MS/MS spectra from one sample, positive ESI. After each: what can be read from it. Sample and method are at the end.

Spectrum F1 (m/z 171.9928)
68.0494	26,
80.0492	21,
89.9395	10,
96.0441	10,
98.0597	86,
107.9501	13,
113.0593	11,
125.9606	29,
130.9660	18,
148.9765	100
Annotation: Likely inorganic or metal-containing ion. A better scan would help confirm this. tR 1.6 min.

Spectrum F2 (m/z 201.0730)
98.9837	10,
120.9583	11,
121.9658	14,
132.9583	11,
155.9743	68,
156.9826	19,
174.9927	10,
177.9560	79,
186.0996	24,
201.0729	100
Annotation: Tentative composition C7H14NaO5+. A better scan would help confirm this. Much of the strong signal is not assigned to this ion. tR 1.5 min.

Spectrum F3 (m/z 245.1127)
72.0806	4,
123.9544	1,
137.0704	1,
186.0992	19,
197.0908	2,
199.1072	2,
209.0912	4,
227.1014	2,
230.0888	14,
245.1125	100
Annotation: Precursor loses 2 H2O to 209.0912. Likely Palythine, COC1=C(NCC(=O)O)CC(O)(CO)CC1=N (C10H16N2O5, [M+H]+). Class: Carboxylic acids and derivatives. tR 1.5 min.
Ranked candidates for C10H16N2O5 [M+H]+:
  Palythine, COC1=C(NCC(=O)O)CC(O)(CO)CC1=N 78%
  not listed 22%

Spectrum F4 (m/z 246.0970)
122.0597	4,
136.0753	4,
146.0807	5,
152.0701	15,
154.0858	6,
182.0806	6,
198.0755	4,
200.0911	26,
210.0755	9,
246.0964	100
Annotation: Precursor loses 2 H2O to 210.0755, CH2O2 to 200.0911, CH2O2 + H2O to 182.0806. Assigned ions: 200.0911 C9H14NO4+, 152.0701 C8H10NO2+. [M+H]+ of C10H15NO6; best candidate, uncertain: Mycosporine glycine, COC1=C(NCC(=O)O)CC(O)(CO)CC1=O. Class: Carboxylic acids and derivatives. tR 1.6 min.
Ranked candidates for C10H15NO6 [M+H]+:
  Mycosporine glycine, COC1=C(NCC(=O)O)CC(O)(CO)CC1=O 53%
  not listed 47%

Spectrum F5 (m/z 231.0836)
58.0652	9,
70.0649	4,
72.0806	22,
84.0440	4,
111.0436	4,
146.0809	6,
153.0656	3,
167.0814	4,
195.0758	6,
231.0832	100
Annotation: Low-mass fragments fit 84.0440 C4H6NO+, 72.0806 C4H10N+, 70.0649 C4H8N+, 58.0652 C3H8N+. Commonly read as 84.0440 (glutamate or glutamine fragment), 70.0649 (proline immonium), though other structures fit. Formula: undetermined. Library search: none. tR 1.4 min.

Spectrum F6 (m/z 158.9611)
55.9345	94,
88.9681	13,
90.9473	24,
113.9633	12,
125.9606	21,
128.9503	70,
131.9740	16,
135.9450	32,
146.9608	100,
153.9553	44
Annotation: Likely inorganic or metal-containing ion. tR 1.4 min.

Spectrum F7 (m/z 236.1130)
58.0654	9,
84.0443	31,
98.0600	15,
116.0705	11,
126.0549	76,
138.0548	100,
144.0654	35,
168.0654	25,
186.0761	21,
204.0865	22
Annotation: Precursor loses CH4O to 204.0865. Main product ions: 204.0865 C8H14NO5+, 168.0654 C8H10NO3+, 144.0654 C6H10NO3+, 138.0548 C7H8NO2+, 126.0549 C6H8NO2+, 84.0443 C4H6NO+. Likely Methyl 2-acetamido-2-deoxy-glucopyranoside, COC1OC(CO)C(O)C(O)C1NC(C)=O or a close isomer (C9H17NO6, [M+H]+). Class: Organooxygen compounds. tR 1.3 min.

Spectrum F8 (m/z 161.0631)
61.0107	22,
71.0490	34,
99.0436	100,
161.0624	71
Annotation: Peaks explained: 99.0436 C5H7O2+, 71.0490 C4H7O+, 61.0107 C2H5S+. Tentative composition C7H13O2S+. tR 1.4 min.
Ranked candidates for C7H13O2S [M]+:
  [(E)-4-methoxy-4-oxobut-2-enyl]-dimethylsulfanium, COC(=O)C=CC[S+](C)C 10%
  C=C(C[S+](C)C)C(=O)OC (in silico) 5%
  CC(=O)C(=O)CC[S+](C)C (in silico) 4%
  not listed 81%

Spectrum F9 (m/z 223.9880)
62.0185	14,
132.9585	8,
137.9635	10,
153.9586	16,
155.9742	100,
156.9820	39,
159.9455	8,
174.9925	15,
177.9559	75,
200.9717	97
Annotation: Likely inorganic or metal-containing ion. tR 1.5 min.

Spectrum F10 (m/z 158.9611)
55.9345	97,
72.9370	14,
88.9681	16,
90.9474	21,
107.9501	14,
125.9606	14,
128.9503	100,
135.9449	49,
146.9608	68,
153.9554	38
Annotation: Likely inorganic or metal-containing ion. tR 1.5 min.

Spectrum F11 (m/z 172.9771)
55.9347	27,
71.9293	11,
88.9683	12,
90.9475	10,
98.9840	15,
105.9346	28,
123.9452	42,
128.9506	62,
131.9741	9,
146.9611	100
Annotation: Likely inorganic or metal-containing ion. tR 1.4 min.

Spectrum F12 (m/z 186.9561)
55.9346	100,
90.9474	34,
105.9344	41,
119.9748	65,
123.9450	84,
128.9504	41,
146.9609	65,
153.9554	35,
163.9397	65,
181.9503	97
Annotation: Likely inorganic or metal-containing ion. tR 1.5 min.

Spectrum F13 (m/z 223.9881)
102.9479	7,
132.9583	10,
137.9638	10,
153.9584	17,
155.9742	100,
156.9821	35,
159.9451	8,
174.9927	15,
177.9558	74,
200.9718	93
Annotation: Likely inorganic or metal-containing ion. tR 1.4 min.

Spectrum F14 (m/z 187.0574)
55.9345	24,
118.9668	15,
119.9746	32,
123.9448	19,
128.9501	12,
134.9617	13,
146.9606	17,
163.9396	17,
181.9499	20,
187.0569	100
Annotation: Tentative composition C6H12NaO5+. Much of the strong signal is not assigned to this ion. tR 1.5 min.

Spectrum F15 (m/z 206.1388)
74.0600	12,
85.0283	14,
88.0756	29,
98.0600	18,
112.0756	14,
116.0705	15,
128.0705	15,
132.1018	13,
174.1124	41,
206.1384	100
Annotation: Precursor loses CH4O to 174.1124. Assigned ions: 174.1124 C8H16NO3+, 98.0600 C5H8NO+, 88.0756 C4H10NO+. Ion C9H20NO4+, likely [M+H]+ of C9H19NO4; structure open. tR 1.3 min.

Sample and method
Source given for the study: environmental samples
Study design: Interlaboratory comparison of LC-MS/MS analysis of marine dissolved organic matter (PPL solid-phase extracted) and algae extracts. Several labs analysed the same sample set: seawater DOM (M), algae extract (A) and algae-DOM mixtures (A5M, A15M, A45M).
This injection: method: laboratory 16; material: marine dissolved organic matter, PPL extract; extract: PPL solid-phase extraction
Data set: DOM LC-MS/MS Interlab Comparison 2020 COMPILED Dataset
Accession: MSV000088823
